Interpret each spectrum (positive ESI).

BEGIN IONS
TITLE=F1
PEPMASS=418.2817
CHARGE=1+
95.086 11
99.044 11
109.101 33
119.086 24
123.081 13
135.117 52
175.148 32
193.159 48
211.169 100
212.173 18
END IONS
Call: Likely formula C21H36O7 ([M+NH4]+, ion C21H40NO7+). (p = 0.86). RT 2.2 min.
Fragment ions: 95.086: C7H11+; 99.044: C5H7O2+; 109.101: C8H13+; 119.086: C9H11+; 135.117: C10H15+; 175.148: C13H19+; 193.159: C13H21O+; 211.169: C13H23O2+

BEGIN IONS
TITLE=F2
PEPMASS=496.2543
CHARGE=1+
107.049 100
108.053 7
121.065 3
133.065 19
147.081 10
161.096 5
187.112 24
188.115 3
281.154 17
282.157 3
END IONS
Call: Tentatively OCC1OC(OC(CCc2ccc(O)cc2)CC(O)CCc2ccc(O)cc2)C(O)C(O)C1O or a related isomer (C25H34O9, [M+NH4]+). (p = 0.52). RT 2.2 min.
Candidates for C25H34O9 [M+NH4]+, with the chance of each: OCC1OC(OC(CCc2ccc(O)cc2)CC(O)CCc2ccc(O)cc2)C(O)C(O)C1O (0.52); OCC1OC(OC(CCc2ccc(O)cc2)C(O)CCCc2ccc(O)cc2)C(O)C(O)C1O (0.06); something else (0.42)
Fragment ions: 107.049: C7H7O+; 133.065: C9H9O+; 147.081: C10H11O+; 161.096: C11H13O+; 187.112: C13H15O+

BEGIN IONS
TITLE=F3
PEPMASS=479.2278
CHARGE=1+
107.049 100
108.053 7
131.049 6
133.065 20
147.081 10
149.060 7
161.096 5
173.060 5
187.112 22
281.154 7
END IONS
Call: Tentatively OCC1OC(OC(CCc2ccc(O)cc2)CC(O)CCc2ccc(O)cc2)C(O)C(O)C1O or a related isomer (C25H34O9, [M+H]+). (p = 0.60). RT 2.3 min.
Candidates for C25H34O9 [M+H]+, with the chance of each: OCC1OC(OC(CCc2ccc(O)cc2)CC(O)CCc2ccc(O)cc2)C(O)C(O)C1O (0.60); OCC1OC(OC(CCCCc2ccc(O)c(O)c2)CCc2ccc(O)cc2)C(O)C(O)C1O (0.05); something else (0.35)
Fragment ions: 107.049: C7H7O+; 131.049: C9H7O+; 133.065: C9H9O+; 147.081: C10H11O+; 149.060: C9H9O2+; 161.096: C11H13O+; 173.060: C11H9O2+; 187.112: C13H15O+; 281.154: C19H21O2+ loss of C6H14O7

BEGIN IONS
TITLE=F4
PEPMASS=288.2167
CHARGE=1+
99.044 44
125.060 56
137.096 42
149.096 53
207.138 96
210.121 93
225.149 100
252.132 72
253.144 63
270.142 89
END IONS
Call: Ion formula probably C15H30NO4+. This scan alone may not settle the call. (p = 0.75). RT 2.3 min.
Fragment ions: 99.044: C5H7O2+ loss of C10H23NO2; 125.060: C7H9O2+ loss of C8H21NO2; 137.096: C9H13O+ loss of C6H17NO3; 149.096: C10H13O+ loss of C5H17NO3; 207.138: C13H19O2+ loss of C2H11NO2; 225.149: C13H21O3+ loss of C2H9NO

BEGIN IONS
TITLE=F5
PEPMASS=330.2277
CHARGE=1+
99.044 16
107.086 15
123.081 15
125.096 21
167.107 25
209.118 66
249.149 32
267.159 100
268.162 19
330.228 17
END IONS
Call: Likely formula C17H28O5 ([M+NH4]+, ion C17H32NO5+). (p = 0.83). RT 2.3 min.
Candidates for C17H28O5 [M+NH4]+, with the chance of each: Arteether, CCOC1OC2OC3(C)CCC4C(C)CCC(C1C)C24OO3 (0.22); something else (0.78)
Fragment ions: 99.044: C5H7O2+; 107.086: C8H11+; 125.096: C8H13O+; 167.107: C10H15O2+ loss of C7H17NO3; 249.149: C15H21O3+ loss of C2H11NO2; 267.159: C15H23O4+ loss of C2H9NO; 330.228: precursor

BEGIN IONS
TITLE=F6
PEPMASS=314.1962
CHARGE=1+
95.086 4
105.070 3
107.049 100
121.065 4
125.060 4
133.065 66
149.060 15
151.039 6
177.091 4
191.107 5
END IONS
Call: Likely formula C16H24O5 ([M+NH4]+, ion C16H28NO5+). (p = 0.77). RT 2.3 min.
Fragment ions: 95.086: C7H11+; 107.049: C7H7O+; 133.065: C9H9O+ loss of C7H19NO4; 149.060: C9H9O2+ loss of C7H19NO3; 151.039: C8H7O3+ loss of C8H21NO2

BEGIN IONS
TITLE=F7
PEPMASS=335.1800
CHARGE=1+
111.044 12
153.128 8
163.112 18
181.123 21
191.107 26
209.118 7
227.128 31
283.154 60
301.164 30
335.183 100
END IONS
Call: Formula: undetermined. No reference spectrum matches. RT 2.3 min.

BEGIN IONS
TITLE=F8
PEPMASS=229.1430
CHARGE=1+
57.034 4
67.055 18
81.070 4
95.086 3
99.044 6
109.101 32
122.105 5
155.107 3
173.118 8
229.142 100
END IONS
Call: Tentative formulas, best first: C12H21O4+ (83% of fragment height). If right, neutral C12H20O4, [M+H]+. Under C12H21O4+: main product ions: 173.118 C9H17O3+, 155.107 C9H15O2+, 109.101 C8H13+, 99.044 C5H7O2+, 95.086 C7H11+, 81.070 C6H9+, 67.055 C5H7+, 57.034 C3H5O+. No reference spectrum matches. RT 2.3 min.

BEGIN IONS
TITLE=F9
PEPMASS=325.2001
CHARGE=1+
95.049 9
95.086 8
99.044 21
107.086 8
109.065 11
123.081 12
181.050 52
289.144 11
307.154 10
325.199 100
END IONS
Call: Composition C18H29O5+; not identified further. This scan alone may not settle the call. (p = 0.97). RT 2.3 min.
Fragment ions: 95.049: C6H7O+; 95.086: C7H11+; 99.044: C5H7O2+; 107.086: C8H11+; 109.065: C7H9O+; 181.050: C9H9O4+ loss of C9H20O; 325.199: precursor

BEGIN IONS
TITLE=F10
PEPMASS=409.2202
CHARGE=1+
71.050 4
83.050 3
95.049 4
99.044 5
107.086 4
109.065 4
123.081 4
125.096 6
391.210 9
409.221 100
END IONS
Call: Likely formula C20H34O7 ([M+Na]+, ion C20H34NaO7+). (p = 0.85). RT 2.3 min.
Fragment ions: 71.050: C4H7O+; 83.050: C5H7O+; 95.049: C6H7O+; 99.044: C5H7O2+; 107.086: C8H11+; 109.065: C7H9O+; 125.096: C8H13O+; 391.210: C20H32NaO6+ loss of H2O; 409.221: precursor

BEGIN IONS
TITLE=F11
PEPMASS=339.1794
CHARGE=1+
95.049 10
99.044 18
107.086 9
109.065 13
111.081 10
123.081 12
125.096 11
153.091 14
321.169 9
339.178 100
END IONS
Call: Composition C18H27O6+; not identified further. This scan alone may not settle the call. (p = 0.91). RT 2.3 min.
Fragment ions: 95.049: C6H7O+; 99.044: C5H7O2+; 107.086: C8H11+; 109.065: C7H9O+; 111.081: C7H11O+; 125.096: C8H13O+; 153.091: C9H13O2+ loss of C9H14O4; 321.169: C18H25O5+ loss of H2O; 339.178: precursor

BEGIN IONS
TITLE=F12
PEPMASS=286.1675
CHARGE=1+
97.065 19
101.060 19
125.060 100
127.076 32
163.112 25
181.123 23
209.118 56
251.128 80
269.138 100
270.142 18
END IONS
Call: Ion formula probably C14H24NO5+. (p = 0.80). RT 2.3 min.
Fragment ions: 97.065: C6H9O+ loss of C8H15NO4; 101.060: C5H9O2+ loss of C9H15NO3; 125.060: C7H9O2+ loss of C7H15NO3; 127.076: C7H11O2+ loss of C7H13NO3; 163.112: C11H15O+ loss of C3H9NO4; 181.123: C11H17O2+ loss of C3H7NO3; 209.118: C12H17O3+ loss of C2H7NO2; 251.128: C14H19O4+ loss of H2O + NH3; 269.138: C14H21O5+ loss of NH3

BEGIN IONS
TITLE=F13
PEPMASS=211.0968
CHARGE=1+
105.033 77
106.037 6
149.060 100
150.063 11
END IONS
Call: Tentatively 2-(2-Hydroxyethoxy)ethyl benzoate, O=C(OCCOCCO)c1ccccc1 or a related isomer (C11H14O4, [M+H]+). Class: Benzene and substituted derivatives. (p = 0.52). RT 2.4 min.
Candidates for C11H14O4 [M+H]+, with the chance of each: 2-(2-Hydroxyethoxy)ethyl benzoate, O=C(OCCOCCO)c1ccccc1 (0.44); something else (0.56)
Fragment ions: 105.033: C7H5O+ loss of C4H10O3; 149.060: C9H9O2+ loss of C2H6O2

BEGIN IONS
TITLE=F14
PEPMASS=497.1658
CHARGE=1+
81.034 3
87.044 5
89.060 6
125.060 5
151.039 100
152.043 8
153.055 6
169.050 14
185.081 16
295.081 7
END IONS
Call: Tentatively COc1cc(C(=O)OCC2OC(Oc3cc(OC)c(OC)c(OC)c3)C(O)C(O)C2O)ccc1O or a related isomer (C23H28O12, [M+H]+). Class: Tannins. (p = 0.53). RT 2.4 min.
Candidates for C23H28O12 [M+H]+, with the chance of each: COc1cc(C(=O)OCC2OC(Oc3cc(OC)c(OC)c(OC)c3)C(O)C(O)C2O)ccc1O (0.53); something else (0.47)
Fragment ions: 87.044: C4H7O2+; 89.060: C4H9O2+; 125.060: C7H9O2+; 151.039: C8H7O3+; 153.055: C8H9O3+; 169.050: C8H9O4+; 185.081: C9H13O4+; 295.081: C14H15O7+

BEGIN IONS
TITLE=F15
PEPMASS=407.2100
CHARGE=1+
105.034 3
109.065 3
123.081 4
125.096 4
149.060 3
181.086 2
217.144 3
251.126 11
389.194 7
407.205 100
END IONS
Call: Formula: undetermined. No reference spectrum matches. RT 2.4 min.

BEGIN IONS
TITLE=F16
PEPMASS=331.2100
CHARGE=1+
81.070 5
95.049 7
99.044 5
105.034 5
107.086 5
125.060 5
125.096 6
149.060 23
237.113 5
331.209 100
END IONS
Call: Likely formula C15H32O6 ([M+Na]+, ion C15H32NaO6+). Another ion of the same compound would help confirm this. (p = 0.85). RT 2.4 min.
Fragment ions: 81.070: C6H9+; 95.049: C6H7O+; 99.044: C5H7O2+; 105.034: C7H5O+; 107.086: C8H11+; 125.060: C7H9O2+; 125.096: C8H13O+; 331.209: precursor

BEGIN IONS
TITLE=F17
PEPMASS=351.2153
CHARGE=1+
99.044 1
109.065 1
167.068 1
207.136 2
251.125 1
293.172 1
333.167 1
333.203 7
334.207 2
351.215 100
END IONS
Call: Ion formula probably C20H31O5+. This scan alone may not settle the call. RT 2.4 min.

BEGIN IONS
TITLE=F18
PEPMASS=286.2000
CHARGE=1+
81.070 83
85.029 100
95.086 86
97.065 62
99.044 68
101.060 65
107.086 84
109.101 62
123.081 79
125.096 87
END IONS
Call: Ion formula probably C15H28NO4+. (p = 0.65). RT 2.4 min.
Fragment ions: 81.070: C6H9+; 85.029: C4H5O2+; 95.086: C7H11+ loss of C8H17NO4; 97.065: C6H9O+ loss of C9H19NO3; 99.044: C5H7O2+ loss of C10H21NO2; 101.060: C5H9O2+ loss of C10H19NO2; 107.086: C8H11+ loss of C7H17NO4; 109.101: C8H13+ loss of C7H15NO4; 125.096: C8H13O+ loss of C7H15NO3

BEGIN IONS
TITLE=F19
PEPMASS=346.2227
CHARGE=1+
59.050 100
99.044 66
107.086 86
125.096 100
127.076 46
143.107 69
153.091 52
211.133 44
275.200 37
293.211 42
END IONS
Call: Likely formula C17H28O6 ([M+NH4]+, ion C17H32NO6+). (p = 0.84). RT 2.4 min.
Fragment ions: 59.050: C3H7O+; 99.044: C5H7O2+; 107.086: C8H11+; 125.096: C8H13O+; 127.076: C7H11O2+; 143.107: C8H15O2+; 153.091: C9H13O2+ loss of C8H19NO4; 211.133: C12H19O3+ loss of C5H13NO3

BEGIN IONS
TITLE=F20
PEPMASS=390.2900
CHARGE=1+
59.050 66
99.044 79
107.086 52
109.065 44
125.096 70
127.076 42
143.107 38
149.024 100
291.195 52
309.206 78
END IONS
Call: Small ions: 107.086 C8H11+, 59.050 C3H7O+. Formula: undetermined. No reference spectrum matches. RT 2.4 min.

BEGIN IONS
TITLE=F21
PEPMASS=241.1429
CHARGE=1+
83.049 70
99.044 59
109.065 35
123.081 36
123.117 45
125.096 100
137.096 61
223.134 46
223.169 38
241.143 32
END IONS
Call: Likely formula C13H20O4 ([M+H]+, ion C13H21O4+). (p = 0.72). RT 2.5 min.
Candidates for C13H20O4 [M+H]+, with the chance of each: 6,6-dimethylundecane-2,5,7,10-tetrone, CC(=O)CCC(=O)C(C)(C)C(=O)CCC(C)=O (in silico) (0.09); tridecane-2,5,9,12-tetrone, CC(=O)CCC(=O)CCCC(=O)CCC(C)=O (0.08); something else (0.83)
Fragment ions: 83.049: C5H7O+ loss of C8H14O3; 99.044: C5H7O2+ loss of C8H14O2; 109.065: C7H9O+ loss of C6H12O3; 123.117: C9H15+ loss of C4H6O4; 125.096: C8H13O+ loss of C5H8O3; 137.096: C9H13O+ loss of C4H8O3; 223.134: C13H19O3+ loss of H2O; 241.143: precursor

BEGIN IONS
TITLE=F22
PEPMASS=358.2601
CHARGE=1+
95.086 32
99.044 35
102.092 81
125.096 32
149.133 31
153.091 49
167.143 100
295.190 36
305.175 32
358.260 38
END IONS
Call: Ion formula probably C19H36NO5+. (p = 0.81). RT 2.5 min.
Fragment ions: 95.086: C7H11+; 99.044: C5H7O2+; 125.096: C8H13O+; 149.133: C11H17+; 153.091: C9H13O2+; 167.143: C11H19O+ loss of C8H17NO4; 295.190: C17H27O4+ loss of C2H9NO; 358.260: precursor

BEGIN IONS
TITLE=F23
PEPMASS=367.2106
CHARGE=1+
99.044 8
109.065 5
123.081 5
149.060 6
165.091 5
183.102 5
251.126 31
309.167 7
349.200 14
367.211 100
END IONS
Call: Probably not a sample metabolite as such: magnesium adduct ion, MgC16H36O5Cl+. (p = 0.67). RT 2.5 min.

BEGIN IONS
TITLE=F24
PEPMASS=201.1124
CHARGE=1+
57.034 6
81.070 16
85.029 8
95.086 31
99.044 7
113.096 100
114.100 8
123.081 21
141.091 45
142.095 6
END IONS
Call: Likely formula C10H16O4 ([M+H]+, ion C10H17O4+). (p = 0.86). RT 2.5 min.
Fragment ions: 57.034: C3H5O+ loss of C7H12O3; 81.070: C6H9+ loss of C4H8O4; 85.029: C4H5O2+ loss of C6H12O2; 95.086: C7H11+ loss of C3H6O4; 99.044: C5H7O2+ loss of C5H10O2; 113.096: C7H13O+ loss of C3H4O3; 141.091: C8H13O2+ loss of C2H4O2

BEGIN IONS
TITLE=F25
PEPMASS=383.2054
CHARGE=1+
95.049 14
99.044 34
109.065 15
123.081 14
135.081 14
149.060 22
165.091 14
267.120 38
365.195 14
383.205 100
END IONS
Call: Ion formula probably C20H31O7+. This scan alone may not settle the call. (p = 0.75). RT 2.5 min.
Fragment ions: 95.049: C6H7O+; 99.044: C5H7O2+; 109.065: C7H9O+; 135.081: C9H11O+; 149.060: C9H9O2+; 165.091: C10H13O2+; 365.195: C20H29O6+ loss of H2O; 383.205: precursor

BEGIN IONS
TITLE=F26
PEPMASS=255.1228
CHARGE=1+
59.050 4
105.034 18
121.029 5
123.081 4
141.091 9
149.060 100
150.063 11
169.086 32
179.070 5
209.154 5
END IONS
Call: [M+H]+ of C13H18O5; best candidate, uncertain: 2-[2-(2-hydroxyethoxy)ethoxy]ethyl benzoate, O=C(OCCOCCOCCO)c1ccccc1. (p = 0.62). RT 2.5 min.
Candidates for C13H18O5 [M+H]+, with the chance of each: 2-[2-(2-hydroxyethoxy)ethoxy]ethyl benzoate, O=C(OCCOCCOCCO)c1ccccc1 (0.62); something else (0.38)
Fragment ions: 59.050: C3H7O+ loss of C10H12O4; 105.034: C7H5O+ loss of C6H14O4; 121.029: C7H5O2+ loss of C6H14O3; 141.091: C8H13O2+ loss of C5H6O3; 149.060: C9H9O2+ loss of C4H10O3; 169.086: C9H13O3+ loss of C4H6O2; 179.070: C10H11O3+ loss of C3H8O2

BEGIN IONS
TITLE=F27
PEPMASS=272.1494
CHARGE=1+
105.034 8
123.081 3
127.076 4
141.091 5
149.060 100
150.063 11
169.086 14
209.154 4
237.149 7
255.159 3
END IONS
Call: [M+NH4]+ of C13H18O5; best candidate, uncertain: 2-[2-(2-hydroxyethoxy)ethoxy]ethyl benzoate, O=C(OCCOCCOCCO)c1ccccc1. Class: Benzene and substituted derivatives. (p = 0.57). RT 2.5 min.
Candidates for C13H18O5 [M+NH4]+, with the chance of each: 2-[2-(2-hydroxyethoxy)ethoxy]ethyl benzoate, O=C(OCCOCCOCCO)c1ccccc1 (0.57); something else (0.43)
Fragment ions: 105.034: C7H5O+ loss of C6H17NO4; 141.091: C8H13O2+ loss of C5H9NO3; 149.060: C9H9O2+ loss of C4H13NO3; 169.086: C9H13O3+ loss of C4H9NO2

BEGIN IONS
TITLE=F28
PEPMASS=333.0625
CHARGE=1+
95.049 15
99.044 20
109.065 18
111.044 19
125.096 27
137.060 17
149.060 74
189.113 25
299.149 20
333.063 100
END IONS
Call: [M+Na]+ of C12H14N4O4S; best candidate, uncertain: Sulfadimethoxine, COc1cc(NS(=O)(=O)c2ccc(N)cc2)nc(OC)n1. Class: Benzene and substituted derivatives. Another ion of the same compound would help confirm this. (p = 0.54). RT 2.5 min.
Fragment ions: 95.049: C6H7O+; 99.044: C5H7O2+; 109.065: C7H9O+; 111.044: C6H7O2+; 125.096: C8H13O+; 137.060: C8H9O2+ loss of C4H5N4NaO2S; 149.060: C9H9O2+ loss of C3H5N4NaO2S; 333.063: precursor

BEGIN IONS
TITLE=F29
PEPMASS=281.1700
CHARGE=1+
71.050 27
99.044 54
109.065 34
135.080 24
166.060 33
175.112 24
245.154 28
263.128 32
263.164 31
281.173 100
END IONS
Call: Ion formula probably C11H25N2O6+. Another ion of the same compound would help confirm this. (p = 0.68). RT 2.5 min.
Fragment ions: 71.050: C4H7O+; 99.044: C5H7O2+ loss of C6H18N2O4; 109.065: C7H9O+ loss of C4H16N2O5; 135.080: C9H11O+ loss of C2H14N2O5; 281.173: precursor

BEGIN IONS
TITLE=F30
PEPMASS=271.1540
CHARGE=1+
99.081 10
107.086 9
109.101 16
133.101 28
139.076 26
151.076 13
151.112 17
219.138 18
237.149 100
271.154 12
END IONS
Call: Ion formula probably C14H23O5+. This scan alone may not settle the call. RT 2.5 min.

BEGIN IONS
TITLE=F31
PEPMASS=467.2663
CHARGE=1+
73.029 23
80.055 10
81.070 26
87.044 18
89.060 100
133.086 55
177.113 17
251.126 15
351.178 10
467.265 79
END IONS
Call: Small ions: 89.060 C4H9O2+, 87.044 C4H7O2+, 81.070 C6H9+, 73.029 C3H5O2+. Often a marker: 89.060 (polyethylene glycol unit); isomers are possible. Formula: undetermined. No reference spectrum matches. RT 2.6 min.

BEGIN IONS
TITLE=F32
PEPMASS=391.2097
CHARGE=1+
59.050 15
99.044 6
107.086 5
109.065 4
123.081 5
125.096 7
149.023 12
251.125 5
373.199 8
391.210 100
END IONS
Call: Ion formula probably C20H32NaO6+. This scan alone may not settle the call. (p = 0.66). RT 2.6 min.
Fragment ions: 59.050: C3H7O+; 99.044: C5H7O2+; 107.086: C8H11+; 109.065: C7H9O+; 125.096: C8H13O+; 149.023: C8H5O3+; 251.125: C12H20NaO4+ loss of C8H12O2; 373.199: C20H30NaO5+ loss of H2O; 391.210: precursor

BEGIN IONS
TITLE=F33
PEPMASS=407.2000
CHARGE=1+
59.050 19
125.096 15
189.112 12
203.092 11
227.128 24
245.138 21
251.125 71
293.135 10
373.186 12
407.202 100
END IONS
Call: Small ions: 59.050 C3H7O+. Tentative formulas, best first: C17H31N2O9+ (90% of fragment height). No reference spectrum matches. RT 2.6 min.

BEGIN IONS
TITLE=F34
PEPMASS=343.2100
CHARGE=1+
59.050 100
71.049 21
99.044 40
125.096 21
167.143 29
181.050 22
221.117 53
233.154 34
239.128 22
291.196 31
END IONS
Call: Ion formula probably C18H31O6+. (p = 0.78). RT 2.6 min.
Fragment ions: 59.050: C3H7O+; 71.049: C4H7O+; 99.044: C5H7O2+; 125.096: C8H13O+; 167.143: C11H19O+ loss of C7H12O5; 181.050: C9H9O4+ loss of C9H22O2; 233.154: C15H21O2+ loss of C3H10O4; 239.128: C13H19O4+ loss of C5H12O2

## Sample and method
Organism: Homo sapiens
MS platform: Q Exactive
Sample: material: arm skin swab; time: day 1; method: C18 reverse phase, positive ESI, Q Exactive; extract: ethanol-water (9:1)
